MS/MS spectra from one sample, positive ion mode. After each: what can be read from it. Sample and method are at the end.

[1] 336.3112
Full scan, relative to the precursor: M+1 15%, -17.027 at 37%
main peaks (above 20% of base peak) | 89.0599, 133.0863, 151.0968 [C6H15O4+], 319.2863
other peaks (below 20%) | 71.0856 [C5H11+], 80.9480, 81.0696 [C6H9+], 85.1016 [C6H13+], 95.0856 [C7H11+], 97.1013 [C7H13+], 109.1014 [C8H13+], 121.0723, 217.8665, 219.1583, 331.0055
ID: Likely Triethylene Glycol Monododecyl Ether, CCCCCCCCCCCCOCCOCCOCCO or a close isomer (C18H38O4, [M+NH4]+). Class: Organooxygen compounds. Confidence 0.70. tR 1.9 min. Energy setting: 30.
Possible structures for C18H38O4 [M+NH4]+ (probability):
Triethylene Glycol Monododecyl Ether, CCCCCCCCCCCCOCCOCCOCCO 70%
2-[2-[2-(10-methylundecoxy)ethoxy]ethoxy]ethanol, CC(C)CCCCCCCCCOCCOCCOCCO 6%
2-[2-[2-(3-methylundecoxy)ethoxy]ethoxy]ethanol, CCCCCCCCC(C)CCOCCOCCOCCO 5%
2-[2-[2-(9-methylundecoxy)ethoxy]ethoxy]ethanol, CCC(C)CCCCCCCCOCCOCCOCCO 4%
2-[2-[2-(5-methylundecoxy)ethoxy]ethoxy]ethanol, CCCCCCC(C)CCCCOCCOCCOCCO 3%
not listed 12%

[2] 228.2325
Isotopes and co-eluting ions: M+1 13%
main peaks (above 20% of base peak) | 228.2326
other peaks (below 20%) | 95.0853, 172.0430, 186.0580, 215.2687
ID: Best ion formula, uncertain: C14H30NO+. tR 1.5 min. Energy setting: 30.

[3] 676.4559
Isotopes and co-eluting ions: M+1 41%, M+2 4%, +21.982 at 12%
main peaks (above 20% of base peak) | 184.0735 [C5H15NO4P+]
other peaks (below 20%) | 86.0965 [C5H12N+], 124.9999 [C2H6O4P+], 676.4573 [precursor]
ID: Best ion formula, uncertain: C35H67NO9P+. tR 1.6 min. Energy setting: 30.

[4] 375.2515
main peaks (above 20% of base peak) | 81.0700 [C6H9+], 93.0701 [C7H9+], 95.0856 [C7H11+], 105.0701 [C8H9+], 107.0857 [C8H11+], 109.1013 [C8H13+], 119.0857 [C9H11+], 121.1013 [C9H13+], 131.0857 [C10H11+], 133.1013 [C10H13+], 145.1014 [C11H13+], 157.1013 [C12H13+], 159.1169 [C12H15+], 375.2510 [precursor]
other peaks (below 20%) | 79.0544 [C6H7+], 91.0544 [C7H7+], 95.0492 [C6H7O+], 121.0648 [C8H9O+], 135.1170 [C10H15+], 143.0859 [C11H11+], 147.1168 [C11H15+], 161.0961 [C11H13O+], 171.1172 [C13H15+], 173.1327 [C13H17+], 183.1171 [C14H15+], 187.1483 [C14H19+], 197.1329 [C15H17+], 209.1329
ID: Likely formula C21H36O4 ([M+Na]+, ion C21H36NaO4+). Confidence 0.85. The spectrum may be mixed. tR 1.7 min. Energy setting: 30.

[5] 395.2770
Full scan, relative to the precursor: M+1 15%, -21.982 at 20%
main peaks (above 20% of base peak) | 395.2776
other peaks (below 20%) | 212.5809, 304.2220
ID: Ion formula C21H40NaO5+; adduct and structure open. Another ion of the same compound would help confirm this. tR 1.3 min. Energy setting: 30.

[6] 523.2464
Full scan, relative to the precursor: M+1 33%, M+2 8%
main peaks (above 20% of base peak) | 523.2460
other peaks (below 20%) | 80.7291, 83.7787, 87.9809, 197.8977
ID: Ion formula C29H40KO6+; adduct and structure open. Another ion of the same compound would help confirm this. tR 1.9 min. Energy setting: 30.

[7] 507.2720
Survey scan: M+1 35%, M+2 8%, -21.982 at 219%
main peaks (above 20% of base peak) | 507.2721 [precursor]
other peaks (below 20%) | 214.8416, 359.1836 [C19H28NaO5+]
ID: Ion formula C29H40NaO6+; adduct and structure open. This scan alone may not settle the call. Confidence 0.94. tR 1.9 min. Energy setting: 30.
Possible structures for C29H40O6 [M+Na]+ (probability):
CCCc1ccc(C2OC(C(O)CO)C3OC(c4ccc(CCC)cc4)OC(CCC)C3O2)cc1 23%
not listed 77%

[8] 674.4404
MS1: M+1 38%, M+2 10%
main peaks (above 20% of base peak) | 184.0735 [C5H15NO4P+]
other peaks (below 20%) | 86.0965 [C5H12N+], 125.0000 [C2H6O4P+], 674.4401 [precursor]
ID: Best ion formula, uncertain: C35H65NO9P+. Class: Glycerophospholipids. Confidence 0.90. tR 1.8 min. Energy setting: 30.

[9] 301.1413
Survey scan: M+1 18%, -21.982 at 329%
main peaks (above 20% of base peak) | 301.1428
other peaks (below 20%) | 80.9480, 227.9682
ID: Ion formula C16H22NaO4+; adduct and structure open. Another ion of the same compound would help confirm this. tR 1.8 min. Energy setting: 30.

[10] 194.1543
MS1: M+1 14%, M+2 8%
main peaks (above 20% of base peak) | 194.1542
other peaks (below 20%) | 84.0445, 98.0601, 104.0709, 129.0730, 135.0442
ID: Best ion formula, uncertain: C12H20NO+. This spectrum alone may not be enough to confirm it. tR 1.5 min. Energy setting: 30.

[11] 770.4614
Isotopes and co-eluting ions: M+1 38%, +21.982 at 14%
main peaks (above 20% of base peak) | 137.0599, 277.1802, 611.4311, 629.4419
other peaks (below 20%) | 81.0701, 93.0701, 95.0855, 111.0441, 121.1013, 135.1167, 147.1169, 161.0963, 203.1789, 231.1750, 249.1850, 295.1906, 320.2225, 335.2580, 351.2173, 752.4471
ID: Losses from the precursor: C2H8NO4P to 629.4419. By mass alone: 137.0599 C8H9O2+, 121.1013 C9H13+, 111.0441 C6H7O2+, 95.0855 C7H11+, 93.0701 C7H9+, 81.0701 C6H9+. tR 1.9 min. Energy setting: 30.

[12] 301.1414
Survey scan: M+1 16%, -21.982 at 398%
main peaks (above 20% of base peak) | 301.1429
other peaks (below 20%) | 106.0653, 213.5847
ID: Ion formula C16H22NaO4+; adduct and structure open. This scan alone may not settle the call. tR 1.8 min. Energy setting: 30.

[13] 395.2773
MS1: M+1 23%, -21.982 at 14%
main peaks (above 20% of base peak) | 395.2774 [precursor]
other peaks (below 20%) | 80.9479, 95.0491 [C6H7O+], 99.1175 [C7H15+], 161.0961 [C11H13O+], 219.1747
ID: A weak lead: MG 18:1;O, C21H40O5, [M+Na]+. Another ion of the same compound would help confirm this. Confidence 0.71. tR 1.4 min. Energy setting: 30.

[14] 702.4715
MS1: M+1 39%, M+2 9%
main peaks (above 20% of base peak) | 184.0735 [C5H15NO4P+]
other peaks (below 20%) | 86.0965 [C5H12N+], 702.4716 [precursor]
ID: Best ion formula, uncertain: C37H69NO9P+. tR 1.6 min. Energy setting: 30.

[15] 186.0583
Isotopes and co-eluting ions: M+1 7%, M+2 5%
main peaks (above 20% of base peak) | 186.0583 [precursor]
other peaks (below 20%) | 84.9597, 93.0574 [C6H7N+•], 106.0653 [C7H8N+ loss of CH4O2S], 168.0477 [C8H10NOS+ loss of H2O]
ID: Best ion formula, uncertain: C8H12NO2S+. This spectrum alone may not be enough to confirm it. Confidence 0.54. tR 1.3 min. Energy setting: 30.

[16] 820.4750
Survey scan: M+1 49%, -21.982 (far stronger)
main peaks (above 20% of base peak) | 637.4081, 761.4013 [C39H63NaO11P+ loss of C3H9N]
other peaks (below 20%) | 86.0966 [C5H12N+], 321.1675 [C16H26NaO5+], 361.1993, 820.4742 [precursor]
ID: Best ion formula, uncertain: C42H72NNaO11P+. Confidence 0.62. tR 2.0 min. Energy setting: 30.

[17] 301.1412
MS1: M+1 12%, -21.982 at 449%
main peaks (above 20% of base peak) | 301.1431 [precursor]
other peaks (below 20%) | 106.0648, 109.1014 [C8H13+], 131.0859 [C10H11+], 133.1013 [C10H13+], 147.1172 [C11H15+], 159.1166 [C12H15+], 173.1329 [C13H17+], 182.0914, 219.1601, 227.2607, 255.2119
ID: Tentatively Dibutyl phthalate, CCCCOC(=O)c1ccccc1C(=O)OCCCC or a related isomer (C16H22O4, [M+Na]+). Class: Benzene and substituted derivatives. Another ion of the same compound would help confirm this. Confidence 0.57. tR 1.4 min. Energy setting: 30.

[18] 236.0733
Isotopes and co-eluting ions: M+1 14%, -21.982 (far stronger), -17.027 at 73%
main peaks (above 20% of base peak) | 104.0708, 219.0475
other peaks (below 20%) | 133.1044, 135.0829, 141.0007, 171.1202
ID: Losses from the precursor: NH3 to 219.0475. By mass alone: 104.0708 C4H10NO2+. tR 1.5 min. Energy setting: 30.

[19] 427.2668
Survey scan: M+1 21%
main peaks (above 20% of base peak) | 96.0184, 97.0263 [C3H6NaO2+], 156.0395, 169.0473 [C6H10NaO4+], 325.1994 [C16H30NaO5+]
other peaks (below 20%) | 113.0212 [C3H6NaO3+], 183.0636 [C7H12NaO4+], 188.0302, 211.0947 [C9H16NaO4+], 219.1764, 225.1100 [C10H18NaO4+], 239.1269, 267.1586, 281.1730 [C14H26NaO4+], 295.1875 [C15H28NaO4+], 296.1978, 311.1844, 339.2158
ID: Best ion formula, uncertain: C21H40NaO7+. This scan alone may not settle the call. Confidence 0.73. tR 1.6 min. Energy setting: 30.

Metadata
Organism or sample type: Arabidopsis thaliana
Instrument: Thermo Q Exactive HF hybrid Orbitrap
Method: lipidomics, CSH C18, positive mode
Material: plant tissue
Project: Arabidopsis Nit1 knockout metabolomics
